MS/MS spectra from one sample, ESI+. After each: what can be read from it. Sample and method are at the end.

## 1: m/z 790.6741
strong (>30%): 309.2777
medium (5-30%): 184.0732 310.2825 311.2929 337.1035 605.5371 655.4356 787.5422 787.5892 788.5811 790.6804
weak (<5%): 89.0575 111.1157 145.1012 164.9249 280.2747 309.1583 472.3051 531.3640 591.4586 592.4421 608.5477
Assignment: Likely formula C45H88O9 ([M+NH4]+, ion C45H92NO9+). This scan alone may not settle the call. Estimated probability 0.74. tR 10.3 min.
Candidates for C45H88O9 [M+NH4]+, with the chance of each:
  0.15 CCCCCCCCC=CCCCCCCCC(=O)OCCOCCOCCOCCOCCOCCOCCOCCCCCCCCCCCCC (in silico)
  0.85 something else
Assigned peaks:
  m/z 790.6804 precursor
  m/z 592.4421 C31H62NO9+
  m/z 311.2929 C20H39O2+
  m/z 309.2777 C20H37O2+
  m/z 184.0732 C9H12O4+•
  m/z 145.1012 C11H13+

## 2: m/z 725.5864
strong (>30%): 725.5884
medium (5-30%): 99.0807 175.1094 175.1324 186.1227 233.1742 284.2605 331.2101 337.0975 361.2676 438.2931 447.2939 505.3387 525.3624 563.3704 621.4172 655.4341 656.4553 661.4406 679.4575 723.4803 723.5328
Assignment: Tentative composition C41H82NaO8+. This ion alone may not settle the call. tR 10.3 min.

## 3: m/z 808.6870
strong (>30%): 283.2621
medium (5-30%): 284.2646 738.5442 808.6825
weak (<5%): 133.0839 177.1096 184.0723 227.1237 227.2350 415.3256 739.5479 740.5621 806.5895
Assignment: Tentatively CCCCCCCCCCCCCCCC(=O)OCCOCCOCCOCCOCCOCCOCCOCCOCCCCCCCCCCCCC or a related isomer (C45H90O10, [M+NH4]+). This scan alone may not settle the call. Estimated probability 0.53. tR 10.3 min.
Candidates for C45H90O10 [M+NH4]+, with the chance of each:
  0.53 CCCCCCCCCCCCCCCC(=O)OCCOCCOCCOCCOCCOCCOCCOCCOCCCCCCCCCCCCC
  0.47 something else
Assigned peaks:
  m/z 808.6825 precursor
  m/z 283.2621 C18H35O2+

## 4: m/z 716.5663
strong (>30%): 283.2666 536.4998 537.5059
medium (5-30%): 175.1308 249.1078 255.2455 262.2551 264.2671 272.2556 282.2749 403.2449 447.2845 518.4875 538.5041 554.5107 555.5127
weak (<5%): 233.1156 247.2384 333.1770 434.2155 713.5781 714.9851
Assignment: Likely formula C40H77NO9 ([M+H]+, ion C40H78NO9+). This scan alone may not settle the call. Estimated probability 0.82. tR 10.3 min.
Assigned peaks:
  m/z 555.5127 C38H67O2+
  m/z 554.5107 C34H68NO4+
  m/z 536.4998 C34H66NO3+
  m/z 264.2671 C18H34N+
  m/z 233.1156 C14H17O3+

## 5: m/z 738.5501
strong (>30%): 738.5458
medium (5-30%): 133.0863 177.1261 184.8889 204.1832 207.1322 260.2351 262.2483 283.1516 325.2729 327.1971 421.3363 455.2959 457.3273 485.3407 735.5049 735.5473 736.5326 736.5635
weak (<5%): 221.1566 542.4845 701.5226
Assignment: Composition C40H77NNaO9+; not identified further. This ion alone may not settle the call. tR 10.3 min.

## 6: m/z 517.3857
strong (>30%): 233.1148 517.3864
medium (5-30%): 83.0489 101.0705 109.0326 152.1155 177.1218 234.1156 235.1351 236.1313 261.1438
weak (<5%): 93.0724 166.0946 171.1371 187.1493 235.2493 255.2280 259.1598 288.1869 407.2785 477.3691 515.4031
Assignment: Tentative composition C30H54NaO5+. This ion alone may not settle the call. Estimated probability 0.64. tR 10.3 min.
Assigned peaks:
  m/z 517.3864 precursor
  m/z 233.1148 C12H18NaO3+
  m/z 171.1371 C10H19O2+
  m/z 83.0489 C5H7O+

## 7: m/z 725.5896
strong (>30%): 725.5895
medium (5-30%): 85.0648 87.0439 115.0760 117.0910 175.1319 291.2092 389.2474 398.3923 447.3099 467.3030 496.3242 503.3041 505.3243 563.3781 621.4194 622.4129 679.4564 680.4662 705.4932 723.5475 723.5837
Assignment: By mass alone: 117.0910 C6H13O2+, 87.0439 C4H7O2+, 85.0648 C5H9O+. tR 10.3 min.

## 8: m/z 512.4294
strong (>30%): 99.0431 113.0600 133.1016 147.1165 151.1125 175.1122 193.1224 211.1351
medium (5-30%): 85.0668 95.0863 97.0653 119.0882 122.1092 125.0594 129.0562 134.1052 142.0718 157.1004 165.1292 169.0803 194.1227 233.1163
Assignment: Tentative composition C30H58NO5+. Estimated probability 0.78. tR 10.3 min.
Assigned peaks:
  m/z 233.1163 C14H17O3+
  m/z 211.1351 C15H17N+•
  m/z 193.1224 C12H17O2+
  m/z 175.1122 C12H15O+
  m/z 157.1004 C12H13+
  m/z 147.1165 C11H15+
  m/z 133.1016 C10H13+
  m/z 125.0594 C7H9O2+
  m/z 113.0600 C6H9O2+
  m/z 99.0431 C5H7O2+
  m/z 97.0653 C6H9O+

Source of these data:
Species: Homo sapiens
Acquired on: maXis
Study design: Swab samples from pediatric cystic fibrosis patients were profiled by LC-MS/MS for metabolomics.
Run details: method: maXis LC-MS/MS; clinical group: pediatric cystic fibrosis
Dataset: Pediatric CF samples
